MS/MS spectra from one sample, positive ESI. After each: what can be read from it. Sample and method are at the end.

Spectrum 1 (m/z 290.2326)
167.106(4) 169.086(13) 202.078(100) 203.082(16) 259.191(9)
Ion formula probably C15H32NO4+. This ion alone may not settle the call. Much of the strong signal is not assigned to this ion. It comes off at 10.4 min.

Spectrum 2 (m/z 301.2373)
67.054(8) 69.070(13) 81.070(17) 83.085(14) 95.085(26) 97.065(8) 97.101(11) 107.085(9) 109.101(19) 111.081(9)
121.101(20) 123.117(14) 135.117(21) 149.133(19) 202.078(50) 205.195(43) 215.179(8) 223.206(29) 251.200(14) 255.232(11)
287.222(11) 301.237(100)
Likely formula C17H32O4 ([M+H]+, ion C17H33O4+). It comes off at 10.4 min.
Annotated peaks: 67.054 C5H7+ | 69.070 C5H9+ | 81.070 C6H9+ | 83.085 C6H11+ | 95.085 C7H11+ | 97.065 C6H9O+ | 97.101 C7H13+ | 107.085 C8H11+ | 109.101 C8H13+ | 111.081 C7H11O+ | 121.101 C9H13+ | 123.117 C9H15+ | 135.117 C10H15+ | 149.133 C11H17+ | 205.195 C15H25+ | 215.179 C16H23+ | 223.206 C15H27O+ | 251.200 C16H27O2+ | 255.232 C16H31O2+ | 287.222 C16H31O4+ | 301.237 C17H33O4+ precursor

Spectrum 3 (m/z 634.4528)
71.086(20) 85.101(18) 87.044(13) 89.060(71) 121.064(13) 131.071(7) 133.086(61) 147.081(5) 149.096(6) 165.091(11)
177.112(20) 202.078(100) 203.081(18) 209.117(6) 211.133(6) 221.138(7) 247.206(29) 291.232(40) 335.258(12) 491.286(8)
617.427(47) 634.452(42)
[M+NH4]+ of C33H60O10, probably Nonoxynol-9, CCCCCCCCCc1ccc(OCCOCCOCCOCCOCCOCCOCCOCCOCCO)cc1. It comes off at 10.4 min.
Annotated peaks: 71.086 C5H11+ (piece *CCCCC) | 85.101 C6H13+ (piece *CCCCCC) | 87.044 C4H7O2+ | 89.060 C4H9O2+ (piece *CCOCCO) | 121.064 C8H9O+ | 131.071 C6H11O3+ | 133.086 C6H13O3+ (piece *CCOCCOCCO) | 147.081 C10H11O+ | 149.096 C10H13O+ | 165.091 C10H13O2+ | 177.112 C8H17O4+ (piece *CCOCCOCCOCCO) | 209.117 C12H17O3+ | 211.133 C12H19O3+ | 221.138 C10H21O5+ (piece *CCOCCOCCOCCOCCO) | 247.206 C17H27O+ (piece *CCOc1ccc(CCCCCCCCC)cc1) | 291.232 C19H31O2+ (piece *CCOCCOc1ccc(CCCCCCCCC)cc1) | 335.258 C21H35O3+ (piece *CCOCCOCCOc1ccc(CCCCCCCCC)cc1) | 491.286 C24H43O10+ (piece *c1ccc(OCCOCCOCCOCCOCCOCCOCCOCCOCCO)cc1) | 617.427 C33H61O10+ | 634.452 C33H64NO10+ precursor
Candidates for C33H60O10 [M+NH4]+, with the chance of each: Nonoxynol-9, CCCCCCCCCc1ccc(OCCOCCOCCOCCOCCOCCOCCOCCOCCO)cc1 (0.78) | CCCCCCC(C)(C)c1ccc(OCCOCCOCCOCCOCCOCCOCCOCCOCCO)cc1 (0.07) | CCCCCCCCCc1ccccc1OCCOCCOCCOCCOCCOCCOCCOCCOCCO (0.04) | CCC(C)CCC(CC)c1ccc(OCCOCCOCCOCCOCCOCCOCCOCCOCCO)cc1 (0.04) | not listed (0.07)

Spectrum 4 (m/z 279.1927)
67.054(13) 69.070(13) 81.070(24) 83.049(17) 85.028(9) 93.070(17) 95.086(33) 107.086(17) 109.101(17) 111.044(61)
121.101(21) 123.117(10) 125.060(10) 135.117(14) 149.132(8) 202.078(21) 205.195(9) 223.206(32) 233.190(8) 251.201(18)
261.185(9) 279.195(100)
Fragments with one fitting formula: 123.117 C9H15+, 109.101 C8H13+, 95.086 C7H11+, 85.028 C4H5O2+, 83.049 C5H7O+, 81.070 C6H9+, 69.070 C5H9+, 67.054 C5H7+. Formula: undetermined. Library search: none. It comes off at 10.4 min.

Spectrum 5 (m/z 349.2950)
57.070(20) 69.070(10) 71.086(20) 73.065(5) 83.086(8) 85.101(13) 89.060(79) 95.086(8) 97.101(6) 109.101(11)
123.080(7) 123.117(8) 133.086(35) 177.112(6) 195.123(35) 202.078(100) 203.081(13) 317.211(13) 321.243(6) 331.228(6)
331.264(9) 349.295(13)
Likely formula C19H40O5 ([M+H]+, ion C19H41O5+). It comes off at 10.4 min.
Annotated peaks: 57.070 C4H9+ | 69.070 C5H9+ | 71.086 C5H11+ | 73.065 C4H9O+ | 83.086 C6H11+ | 85.101 C6H13+ | 95.086 C7H11+ | 97.101 C7H13+ | 109.101 C8H13+ | 123.080 C8H11O+ | 123.117 C9H15+ | 195.123 C8H19O5+ | 349.295 C19H41O5+ precursor

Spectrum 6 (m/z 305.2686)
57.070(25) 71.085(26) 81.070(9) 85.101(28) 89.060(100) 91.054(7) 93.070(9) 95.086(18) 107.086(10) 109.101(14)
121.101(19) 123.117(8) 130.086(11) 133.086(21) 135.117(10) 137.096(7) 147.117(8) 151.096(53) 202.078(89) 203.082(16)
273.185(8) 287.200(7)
Likely formula C17H36O4 ([M+H]+, ion C17H37O4+). It comes off at 10.4 min.
Annotated peaks: 57.070 C4H9+ | 71.085 C5H11+ | 81.070 C6H9+ | 85.101 C6H13+ | 91.054 C7H7+ | 93.070 C7H9+ | 95.086 C7H11+ | 107.086 C8H11+ | 109.101 C8H13+ | 121.101 C9H13+ | 123.117 C9H15+ | 135.117 C10H15+ | 137.096 C9H13O+ | 147.117 C11H15+ | 151.096 C6H15O4+
Candidates for C17H36O4 [M+H]+, with the chance of each: 2-[2-(2-undecoxyethoxy)ethoxy]ethanol, CCCCCCCCCCCOCCOCCOCCO (0.20) | 2-[2-[2-(4-methyldecoxy)ethoxy]ethoxy]ethanol, CCCCCCC(C)CCCOCCOCCOCCO (0.07) | 2-[2-[2-(8-methyldecoxy)ethoxy]ethoxy]ethanol, CCC(C)CCCCCCCOCCOCCOCCO (0.04) | not listed (0.69)

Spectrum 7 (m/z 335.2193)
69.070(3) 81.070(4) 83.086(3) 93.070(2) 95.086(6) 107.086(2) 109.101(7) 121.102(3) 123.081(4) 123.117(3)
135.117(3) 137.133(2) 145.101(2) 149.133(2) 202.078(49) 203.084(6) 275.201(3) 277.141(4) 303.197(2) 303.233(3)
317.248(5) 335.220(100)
The ion is C18H32NaO4+. This ion alone may not settle the call. It comes off at 10.4 min.

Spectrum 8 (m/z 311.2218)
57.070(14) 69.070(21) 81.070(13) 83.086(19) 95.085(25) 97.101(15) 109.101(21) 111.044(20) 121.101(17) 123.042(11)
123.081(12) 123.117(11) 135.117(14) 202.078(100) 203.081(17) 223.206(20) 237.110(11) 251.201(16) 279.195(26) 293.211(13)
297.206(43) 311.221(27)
The ion is C18H31O4+. It comes off at 10.4 min.
Annotated peaks: 57.070 C4H9+ | 69.070 C5H9+ | 81.070 C6H9+ | 83.086 C6H11+ | 95.085 C7H11+ | 97.101 C7H13+ | 109.101 C8H13+ | 111.044 C6H7O2+ | 121.101 C9H13+ | 123.081 C8H11O+ | 123.117 C9H15+ | 135.117 C10H15+ | 223.206 C15H27O+ | 251.201 C16H27O2+ | 279.195 C17H27O3+ | 293.211 C18H29O3+ | 297.206 C17H29O4+ | 311.221 C18H31O4+ precursor

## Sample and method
Listed for the study as a whole: Synechococcus, environmental samples
Instrument: Orbitrap Exploris 480
Study design: An interlaboratory ring trial of LC-MS/MS on dissolved organic matter (DOM) from seawater mixed with a Synechococcus algal extract at defined proportions. The design compares sample mixes of marine DOM and algal extract, with blanks and QC mixes, to test reproducibility across laboratories.
Sample: method: Pos mode, MS2, Orbitrap Exploris 480, C18; material: marine DOM extract only
Data set: DOM Interlab Ring Trial LCMS - Lab 26
MassIVE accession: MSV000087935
